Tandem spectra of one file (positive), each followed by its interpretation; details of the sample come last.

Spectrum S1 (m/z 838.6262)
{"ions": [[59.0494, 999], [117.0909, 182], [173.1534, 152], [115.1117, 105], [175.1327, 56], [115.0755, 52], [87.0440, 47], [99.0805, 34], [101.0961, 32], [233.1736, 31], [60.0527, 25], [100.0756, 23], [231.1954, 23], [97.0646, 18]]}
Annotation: By mass alone: 173.1534 C10H21O2+, 117.0909 C6H13O2+, 115.1117 C7H15O+, 115.0755 C6H11O2+, 59.0494 C3H7O+. Formula: undetermined. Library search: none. tR 692 s.

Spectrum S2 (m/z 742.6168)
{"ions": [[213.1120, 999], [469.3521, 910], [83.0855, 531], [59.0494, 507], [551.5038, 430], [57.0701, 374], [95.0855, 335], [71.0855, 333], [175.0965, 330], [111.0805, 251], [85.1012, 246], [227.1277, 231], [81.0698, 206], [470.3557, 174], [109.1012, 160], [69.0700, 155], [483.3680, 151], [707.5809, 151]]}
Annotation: C43H84NO8+; most likely C43H80O8 as [M+NH4]+. No structure assigned. Estimated probability 0.96. tR 596 s.
Peak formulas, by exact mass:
57.0701 C4H9+
59.0494 C3H7O+
69.0700 C5H9+
71.0855 C5H11+
81.0698 C6H9+
83.0855 C6H11+
85.1012 C6H13+
95.0855 C7H11+
109.1012 C8H13+
111.0805 C7H11O+
175.0965 C8H15O4+
213.1120 C11H17O4+
227.1277 C12H19O4+
469.3521 C27H49O6+
483.3680 C28H51O6+
551.5038 C35H67O4+ loss of C8H17NO4
707.5809 C43H79O7+ loss of H2O + NH3

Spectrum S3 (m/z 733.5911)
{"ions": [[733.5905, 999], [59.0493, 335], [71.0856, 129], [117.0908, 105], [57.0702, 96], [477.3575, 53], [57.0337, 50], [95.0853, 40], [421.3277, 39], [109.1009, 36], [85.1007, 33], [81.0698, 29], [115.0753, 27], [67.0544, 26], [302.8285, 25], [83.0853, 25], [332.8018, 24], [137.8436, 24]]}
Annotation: By mass alone: 117.0908 C6H13O2+, 115.0753 C6H11O2+, 109.1009 C8H13+, 95.0853 C7H11+, 85.1007 C6H13+, 83.0853 C6H11+, 81.0698 C6H9+, 71.0856 C5H11+, 67.0544 C5H7+, 59.0493 C3H7O+, 57.0702 C4H9+, 57.0337 C3H5O+. Ranked ion formulas (unconfirmed): C52H77O2+ (69% of fragment height). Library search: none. tR 710 s.

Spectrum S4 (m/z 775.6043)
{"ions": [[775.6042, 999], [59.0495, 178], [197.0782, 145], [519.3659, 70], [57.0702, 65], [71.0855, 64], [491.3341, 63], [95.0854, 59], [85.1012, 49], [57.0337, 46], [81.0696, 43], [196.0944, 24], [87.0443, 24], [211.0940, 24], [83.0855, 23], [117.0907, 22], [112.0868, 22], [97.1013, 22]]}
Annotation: By mass alone: 117.0907 C6H13O2+, 112.0868 C5H10N3+, 97.1013 C7H13+, 95.0854 C7H11+, 87.0443 C4H7O2+, 85.1012 C6H13+, 83.0855 C6H11+, 81.0696 C6H9+, 71.0855 C5H11+, 59.0495 C3H7O+, 57.0702 C4H9+, 57.0337 C3H5O+. Formula: undetermined. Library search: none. tR 693 s.

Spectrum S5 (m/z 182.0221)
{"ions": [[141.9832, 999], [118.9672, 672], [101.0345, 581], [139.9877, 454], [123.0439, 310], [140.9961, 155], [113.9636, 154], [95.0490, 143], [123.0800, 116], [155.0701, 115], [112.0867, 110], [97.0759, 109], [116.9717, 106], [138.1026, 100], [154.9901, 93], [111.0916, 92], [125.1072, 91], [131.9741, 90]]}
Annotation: By mass alone: 101.0345 C3H5N2O2+. Formula: undetermined. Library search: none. tR 662 s.

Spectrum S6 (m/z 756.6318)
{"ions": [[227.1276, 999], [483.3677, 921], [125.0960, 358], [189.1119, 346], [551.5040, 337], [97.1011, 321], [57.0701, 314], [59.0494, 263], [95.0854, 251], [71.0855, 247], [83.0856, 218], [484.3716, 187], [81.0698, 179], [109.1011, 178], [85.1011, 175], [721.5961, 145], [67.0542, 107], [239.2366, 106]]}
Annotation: Best ion formula, uncertain: C44H86NO8+. tR 625 s.
Peak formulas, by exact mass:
57.0701 C4H9+
59.0494 C3H7O+
67.0542 C5H7+
71.0855 C5H11+
81.0698 C6H9+
83.0856 C6H11+
85.1011 C6H13+
95.0854 C7H11+
97.1011 C7H13+
109.1011 C8H13+
125.0960 C8H13O+
189.1119 C9H17O4+
227.1276 C12H19O4+
239.2366 C16H31O+
483.3677 C28H51O6+
551.5040 C35H67O4+
721.5961 C44H81O7+ loss of H2O + NH3

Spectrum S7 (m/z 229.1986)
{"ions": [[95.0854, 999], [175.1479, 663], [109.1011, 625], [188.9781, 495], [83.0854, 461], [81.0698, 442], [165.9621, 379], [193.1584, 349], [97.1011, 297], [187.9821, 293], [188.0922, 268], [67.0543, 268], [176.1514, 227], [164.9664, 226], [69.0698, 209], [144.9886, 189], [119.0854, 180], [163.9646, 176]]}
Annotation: Best ion formula, uncertain: C13H26NO2+. The selected precursor is its M+1 isotope peak. Estimated probability 0.82. tR 632 s.

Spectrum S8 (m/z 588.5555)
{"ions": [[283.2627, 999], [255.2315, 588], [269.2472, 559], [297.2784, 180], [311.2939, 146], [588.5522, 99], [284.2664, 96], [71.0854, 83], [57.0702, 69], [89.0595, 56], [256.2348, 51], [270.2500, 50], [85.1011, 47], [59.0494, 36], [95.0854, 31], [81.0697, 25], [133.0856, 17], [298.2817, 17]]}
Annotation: Tentatively the lipid MG 32:0;O (C35H70O5, [M+NH4]+). Estimated probability 0.54. tR 622 s.
Peak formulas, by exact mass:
57.0702 C4H9+
71.0854 C5H11+
85.1011 C6H13+
255.2315 C16H31O2+
269.2472 C17H33O2+
283.2627 C18H35O2+
297.2784 C19H37O2+
311.2939 C20H39O2+
588.5522 precursor

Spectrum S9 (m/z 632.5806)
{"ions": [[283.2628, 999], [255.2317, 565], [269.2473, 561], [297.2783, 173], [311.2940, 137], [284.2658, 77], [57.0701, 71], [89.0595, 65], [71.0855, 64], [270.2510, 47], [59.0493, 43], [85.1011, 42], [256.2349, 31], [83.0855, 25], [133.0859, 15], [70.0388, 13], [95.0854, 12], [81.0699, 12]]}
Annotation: C37H78NO6+; most likely C37H74O6 as [M+NH4]+. No structure assigned. Estimated probability 0.82. tR 602 s.
Peak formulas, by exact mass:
57.0701 C4H9+
59.0493 C3H7O+
71.0855 C5H11+
85.1011 C6H13+
255.2317 C16H31O2+
269.2473 C17H33O2+
283.2628 C18H35O2+
297.2783 C19H37O2+
311.2940 C20H39O2+
Structure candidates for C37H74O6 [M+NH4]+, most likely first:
CCCCCCCCCCCCCCCCCCCCCCCCCCCCC(=O)OCCOCCOCCOCCO (in silico), p=0.14
CCCCCCCCCCCCCCCC(=O)OCCOCCOCCOCCOCCCCCCCCCCCCC, p=0.09
not listed, p=0.77

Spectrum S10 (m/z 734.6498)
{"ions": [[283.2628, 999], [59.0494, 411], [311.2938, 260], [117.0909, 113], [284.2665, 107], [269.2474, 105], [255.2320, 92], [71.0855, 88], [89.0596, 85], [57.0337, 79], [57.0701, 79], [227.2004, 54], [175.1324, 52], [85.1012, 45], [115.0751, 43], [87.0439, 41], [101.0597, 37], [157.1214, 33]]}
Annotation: Ranked ion formulas (unconfirmed): C42H88NO8+ (92% of fragment height). If C42H88NO8+: main product ions: 311.2938 C20H39O2+, 283.2628 C18H35O2+, 269.2474 C17H33O2+, 255.2320 C16H31O2+, 227.2004 C14H27O2+, 175.1324 C9H19O3+, 117.0909 C6H13O2+, 115.0751 C6H11O2+, 87.0439 C4H7O2+, 85.1012 C6H13+, 71.0855 C5H11+, 59.0494 C3H7O+, 57.0701 C4H9+, 57.0337 C3H5O+. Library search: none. tR 624 s.

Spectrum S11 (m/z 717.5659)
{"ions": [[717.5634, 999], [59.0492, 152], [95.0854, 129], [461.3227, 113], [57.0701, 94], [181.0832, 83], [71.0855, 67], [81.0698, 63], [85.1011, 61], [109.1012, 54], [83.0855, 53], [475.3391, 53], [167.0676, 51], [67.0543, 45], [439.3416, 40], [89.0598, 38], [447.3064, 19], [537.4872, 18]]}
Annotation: By mass alone: 109.1012 C8H13+, 95.0854 C7H11+, 89.0598 C4H9O2+, 85.1011 C6H13+, 83.0855 C6H11+, 81.0698 C6H9+, 71.0855 C5H11+, 67.0543 C5H7+, 59.0492 C3H7O+, 57.0701 C4H9+. Formula: undetermined. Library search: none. tR 657 s.

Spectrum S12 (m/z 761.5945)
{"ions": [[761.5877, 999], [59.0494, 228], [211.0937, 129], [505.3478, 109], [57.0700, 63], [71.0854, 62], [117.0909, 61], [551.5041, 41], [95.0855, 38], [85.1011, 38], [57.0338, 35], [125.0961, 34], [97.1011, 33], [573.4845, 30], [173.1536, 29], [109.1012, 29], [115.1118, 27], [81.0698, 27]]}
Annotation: By mass alone: 173.1536 C10H21O2+, 125.0961 C8H13O+, 117.0909 C6H13O2+, 115.1118 C7H15O+, 109.1012 C8H13+, 97.1011 C7H13+, 95.0855 C7H11+, 85.1011 C6H13+, 81.0698 C6H9+, 71.0854 C5H11+, 59.0494 C3H7O+, 57.0700 C4H9+, 57.0338 C3H5O+. Formula: undetermined. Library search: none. tR 625 s.

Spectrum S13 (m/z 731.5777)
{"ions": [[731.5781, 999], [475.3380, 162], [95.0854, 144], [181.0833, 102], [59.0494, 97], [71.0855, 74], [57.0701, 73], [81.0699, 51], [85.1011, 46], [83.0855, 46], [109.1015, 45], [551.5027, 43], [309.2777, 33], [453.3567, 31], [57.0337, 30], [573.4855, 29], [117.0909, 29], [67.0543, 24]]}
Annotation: Best ion formula, uncertain: C43H80NaO7+. tR 699 s.
Peak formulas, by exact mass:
57.0337 C3H5O+
57.0701 C4H9+
59.0494 C3H7O+
67.0543 C5H7+
71.0855 C5H11+
81.0699 C6H9+
83.0855 C6H11+
85.1011 C6H13+
95.0854 C7H11+
109.1015 C8H13+
117.0909 C6H13O2+
181.0833 C8H14NaO3+
309.2777 C20H37O2+
453.3567 C27H49O5+
475.3380 C27H48NaO5+
551.5027 C35H67O4+ loss of C8H13NaO3
731.5781 precursor

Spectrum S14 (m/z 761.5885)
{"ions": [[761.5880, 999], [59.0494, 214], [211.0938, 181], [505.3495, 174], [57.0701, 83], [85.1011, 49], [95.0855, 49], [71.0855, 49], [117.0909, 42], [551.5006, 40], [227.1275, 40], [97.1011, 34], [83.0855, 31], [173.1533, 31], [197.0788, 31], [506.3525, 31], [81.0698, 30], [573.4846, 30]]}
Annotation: Best ion formula, uncertain: C44H82NaO8+. tR 647 s.
Peak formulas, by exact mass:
57.0701 C4H9+
59.0494 C3H7O+
71.0855 C5H11+
81.0698 C6H9+
83.0855 C6H11+
85.1011 C6H13+
95.0855 C7H11+
97.1011 C7H13+
117.0909 C6H13O2+
173.1533 C10H21O2+
197.0788 C8H14NaO4+
211.0938 C9H16NaO4+
227.1275 C12H19O4+
505.3495 C28H50NaO6+
551.5006 C33H68NaO4+
573.4846 C35H66NaO4+ loss of C9H16O4
761.5880 precursor

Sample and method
Source given for the study: built environment
Mass spectrometer: Q Exactive
Study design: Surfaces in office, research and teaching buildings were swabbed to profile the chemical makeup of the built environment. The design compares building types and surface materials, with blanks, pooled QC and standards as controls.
Sample metadata: extract: 50% ethanol; surface location: couch_Rarmrest; material: cloth surface swab; setting: office building; method: C18 positive ESI Q Exactive Plus
Title: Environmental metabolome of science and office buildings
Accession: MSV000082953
